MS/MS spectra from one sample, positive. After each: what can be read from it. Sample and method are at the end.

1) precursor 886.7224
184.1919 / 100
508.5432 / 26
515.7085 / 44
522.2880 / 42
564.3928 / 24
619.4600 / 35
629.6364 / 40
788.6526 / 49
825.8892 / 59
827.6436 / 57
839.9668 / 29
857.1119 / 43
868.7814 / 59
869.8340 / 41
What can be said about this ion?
Ion formula probably C51H101NO8P+. This scan alone may not settle the call. tR 65.7 min.

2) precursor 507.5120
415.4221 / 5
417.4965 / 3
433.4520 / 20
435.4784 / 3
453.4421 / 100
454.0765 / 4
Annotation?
Ion formula probably C34H67O2+. This scan alone may not settle the call. Much of the strong signal is not assigned to this ion. tR 65.7 min.

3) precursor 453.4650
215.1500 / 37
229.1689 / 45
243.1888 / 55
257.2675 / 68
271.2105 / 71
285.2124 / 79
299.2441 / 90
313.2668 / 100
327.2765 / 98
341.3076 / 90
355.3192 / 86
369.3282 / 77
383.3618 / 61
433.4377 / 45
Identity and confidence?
Ion formula probably C30H61O2+. Much of the strong signal is not assigned to this ion. tR 65.8 min.

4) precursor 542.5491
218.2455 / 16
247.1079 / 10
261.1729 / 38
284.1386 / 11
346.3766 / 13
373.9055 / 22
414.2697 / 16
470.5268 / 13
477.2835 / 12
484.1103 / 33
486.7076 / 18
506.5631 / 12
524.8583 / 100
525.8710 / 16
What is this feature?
Ion formula probably C34H72NO3+. This scan alone may not settle the call. tR 65.8 min.

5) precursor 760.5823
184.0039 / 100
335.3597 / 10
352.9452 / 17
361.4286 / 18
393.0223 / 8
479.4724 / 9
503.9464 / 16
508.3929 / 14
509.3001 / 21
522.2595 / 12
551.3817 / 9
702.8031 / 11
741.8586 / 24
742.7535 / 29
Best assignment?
Ion formula probably C42H83NO8P+. tR 66.1 min.

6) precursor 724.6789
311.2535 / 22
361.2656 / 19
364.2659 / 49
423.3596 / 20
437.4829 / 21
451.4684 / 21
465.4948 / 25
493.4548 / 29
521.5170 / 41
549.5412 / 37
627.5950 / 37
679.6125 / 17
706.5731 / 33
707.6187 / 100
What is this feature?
Ion formula probably C45H90NO5+. This scan alone may not settle the call. tR 66.3 min.

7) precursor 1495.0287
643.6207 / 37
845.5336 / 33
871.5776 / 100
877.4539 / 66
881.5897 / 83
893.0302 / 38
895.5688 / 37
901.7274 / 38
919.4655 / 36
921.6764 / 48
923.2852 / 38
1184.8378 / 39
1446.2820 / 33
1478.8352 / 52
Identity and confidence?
Ion formula probably C83H150NO17P2+. Much of the strong signal is not assigned to this ion. tR 66.4 min.

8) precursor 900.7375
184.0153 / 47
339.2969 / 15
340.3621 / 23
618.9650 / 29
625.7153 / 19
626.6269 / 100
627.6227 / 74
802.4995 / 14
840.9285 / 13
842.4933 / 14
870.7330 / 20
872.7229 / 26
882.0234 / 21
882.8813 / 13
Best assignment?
Ion formula probably C52H103NO8P+. tR 66.4 min.

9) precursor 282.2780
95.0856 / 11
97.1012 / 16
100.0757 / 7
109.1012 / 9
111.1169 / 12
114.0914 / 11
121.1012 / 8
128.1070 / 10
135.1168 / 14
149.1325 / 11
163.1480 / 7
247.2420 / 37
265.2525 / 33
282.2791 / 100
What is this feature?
Losses from the precursor: NH3 to 265.2525, H2O + NH3 to 247.2420. Tentatively the lipid FA 18:1 amide (C18H35NO, [M+H]+). tR 66.5 min.

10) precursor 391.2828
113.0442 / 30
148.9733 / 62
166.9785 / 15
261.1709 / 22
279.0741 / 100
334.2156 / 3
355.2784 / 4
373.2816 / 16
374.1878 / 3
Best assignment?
Ion formula probably C24H39O4+. This scan alone may not settle the call. Much of the strong signal is not assigned to this ion. tR 66.5 min.

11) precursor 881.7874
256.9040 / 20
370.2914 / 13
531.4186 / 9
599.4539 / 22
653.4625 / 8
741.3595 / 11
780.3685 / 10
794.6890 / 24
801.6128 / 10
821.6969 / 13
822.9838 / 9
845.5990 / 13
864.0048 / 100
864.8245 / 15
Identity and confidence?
Ion formula probably C53H105N2O7+. This ion alone may not settle the call. tR 66.5 min.

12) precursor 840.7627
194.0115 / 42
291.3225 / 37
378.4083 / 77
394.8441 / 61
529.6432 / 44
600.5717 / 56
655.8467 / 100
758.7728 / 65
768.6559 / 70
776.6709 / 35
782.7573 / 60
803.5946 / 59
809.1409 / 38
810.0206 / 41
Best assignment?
Ion formula probably C51H102NO7+. This scan alone may not settle the call. tR 66.5 min.

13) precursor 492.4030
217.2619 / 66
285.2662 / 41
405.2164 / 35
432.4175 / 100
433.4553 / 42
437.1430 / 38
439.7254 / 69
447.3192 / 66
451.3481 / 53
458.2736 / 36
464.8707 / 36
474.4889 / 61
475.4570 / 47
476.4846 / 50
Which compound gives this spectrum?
Ion formula probably C30H54NO4+. tR 66.6 min.

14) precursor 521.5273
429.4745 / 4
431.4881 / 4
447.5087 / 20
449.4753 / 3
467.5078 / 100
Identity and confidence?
Reads as inorganic or metal-containing ion. This scan alone may not settle the call. tR 66.7 min.

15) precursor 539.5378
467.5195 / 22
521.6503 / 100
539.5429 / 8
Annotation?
Ion formula probably C35H71O3+. This ion alone may not settle the call. Much of the strong signal is not assigned to this ion. tR 66.7 min.

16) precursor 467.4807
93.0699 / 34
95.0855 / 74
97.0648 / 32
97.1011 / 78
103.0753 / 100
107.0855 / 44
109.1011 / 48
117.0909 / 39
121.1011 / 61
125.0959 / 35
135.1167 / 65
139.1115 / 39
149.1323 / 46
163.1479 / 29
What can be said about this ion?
Ion C31H63O2+, likely [M+H]+ of C31H62O2; structure open. Likely class: Fatty Acyls. tR 66.7 min.
Candidates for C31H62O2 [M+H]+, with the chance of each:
  Methyl triacontanoate, CCCCCCCCCCCCCCCCCCCCCCCCCCCCCC(=O)OC: 0.12
  other: 0.88

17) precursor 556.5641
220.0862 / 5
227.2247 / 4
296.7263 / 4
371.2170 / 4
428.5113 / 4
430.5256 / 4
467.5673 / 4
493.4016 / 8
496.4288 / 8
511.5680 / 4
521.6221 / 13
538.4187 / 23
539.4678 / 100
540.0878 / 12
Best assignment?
Ion formula probably C35H74NO3+. Much of the strong signal is not assigned to this ion. tR 66.7 min.

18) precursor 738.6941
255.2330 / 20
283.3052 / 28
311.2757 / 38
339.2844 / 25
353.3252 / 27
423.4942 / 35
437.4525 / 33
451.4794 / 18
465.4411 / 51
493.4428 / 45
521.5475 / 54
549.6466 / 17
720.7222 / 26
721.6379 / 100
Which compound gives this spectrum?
Ion formula probably C46H92NO5+. tR 66.8 min.

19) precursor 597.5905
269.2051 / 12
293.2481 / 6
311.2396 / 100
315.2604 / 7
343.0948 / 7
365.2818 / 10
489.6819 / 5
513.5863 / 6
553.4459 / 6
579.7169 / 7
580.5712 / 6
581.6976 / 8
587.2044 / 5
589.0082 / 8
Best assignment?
Ion formula probably C37H77N2O3+. This scan alone may not settle the call. tR 66.9 min.

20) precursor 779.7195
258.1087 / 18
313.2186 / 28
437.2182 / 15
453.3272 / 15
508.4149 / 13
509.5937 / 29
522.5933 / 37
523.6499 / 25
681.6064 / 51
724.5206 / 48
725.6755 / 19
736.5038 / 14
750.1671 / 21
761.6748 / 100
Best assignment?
Ion formula probably C48H95N2O5+. This ion alone may not settle the call. tR 66.9 min.

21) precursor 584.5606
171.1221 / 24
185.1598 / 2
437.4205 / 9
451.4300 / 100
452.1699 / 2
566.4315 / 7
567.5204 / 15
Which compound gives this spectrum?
Ion formula probably C36H74NO4+. This scan alone may not settle the call. Much of the strong signal is not assigned to this ion. tR 66.9 min.

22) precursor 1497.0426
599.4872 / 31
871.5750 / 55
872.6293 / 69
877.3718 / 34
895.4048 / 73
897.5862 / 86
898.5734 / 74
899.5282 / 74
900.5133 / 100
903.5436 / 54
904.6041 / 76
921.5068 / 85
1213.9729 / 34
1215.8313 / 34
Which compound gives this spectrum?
Ion formula probably C81H153NNaO17P2+. This ion alone may not settle the call. Much of the strong signal is not assigned to this ion. tR 67.0 min.

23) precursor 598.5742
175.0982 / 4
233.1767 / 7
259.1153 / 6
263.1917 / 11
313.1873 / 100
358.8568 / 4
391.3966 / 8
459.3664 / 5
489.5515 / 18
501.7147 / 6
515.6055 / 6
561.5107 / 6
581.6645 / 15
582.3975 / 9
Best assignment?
Ion formula probably C37H76NO4+. This scan alone may not settle the call. tR 67.2 min.

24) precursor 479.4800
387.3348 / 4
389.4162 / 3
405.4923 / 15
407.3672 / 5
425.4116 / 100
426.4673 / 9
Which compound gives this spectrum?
Ion formula probably C32H63O2+. This scan alone may not settle the call. Much of the strong signal is not assigned to this ion. tR 67.2 min.

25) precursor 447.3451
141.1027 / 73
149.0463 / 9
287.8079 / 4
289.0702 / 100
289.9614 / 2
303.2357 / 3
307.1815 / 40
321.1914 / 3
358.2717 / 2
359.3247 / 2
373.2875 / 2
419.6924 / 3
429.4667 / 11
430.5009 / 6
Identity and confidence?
Ion formula probably C28H47O4+. This scan alone may not settle the call. Much of the strong signal is not assigned to this ion. tR 67.3 min.

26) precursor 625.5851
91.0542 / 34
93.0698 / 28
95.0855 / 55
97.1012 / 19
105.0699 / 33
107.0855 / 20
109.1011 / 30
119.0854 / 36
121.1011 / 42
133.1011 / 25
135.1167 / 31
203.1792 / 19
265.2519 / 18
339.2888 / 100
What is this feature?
Ion formula probably C38H77N2O4+. This scan alone may not settle the call. tR 67.3 min.

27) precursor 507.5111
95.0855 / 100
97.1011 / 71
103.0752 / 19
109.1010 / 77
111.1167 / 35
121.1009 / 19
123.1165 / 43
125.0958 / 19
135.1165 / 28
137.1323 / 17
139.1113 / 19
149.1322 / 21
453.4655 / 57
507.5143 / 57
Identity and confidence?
Ion formula probably C34H67O2+. tR 67.3 min.

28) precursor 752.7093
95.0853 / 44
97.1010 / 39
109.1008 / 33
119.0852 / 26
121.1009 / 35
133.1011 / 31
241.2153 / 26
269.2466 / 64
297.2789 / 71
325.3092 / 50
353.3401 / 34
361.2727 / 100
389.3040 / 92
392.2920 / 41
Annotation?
Ion formula probably C47H94NO5+. This scan alone may not settle the call. tR 67.4 min.

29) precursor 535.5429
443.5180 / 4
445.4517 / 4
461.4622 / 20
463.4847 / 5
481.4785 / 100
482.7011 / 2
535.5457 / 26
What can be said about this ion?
Reads as inorganic or metal-containing ion. This scan alone may not settle the call. tR 67.4 min.

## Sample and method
Organism or sample type: Mus musculus
Acquired on: LTQ Orbitrap Velos
Sample: time: 6 days; strain: C57BL/6J; material: brain cortex; method: LC-MS/MS lipidomics, positive mode, C18 150 mm; treatment: wild-type West Nile virus; extract: MPLEx chloroform/methanol, lipid phase
Study: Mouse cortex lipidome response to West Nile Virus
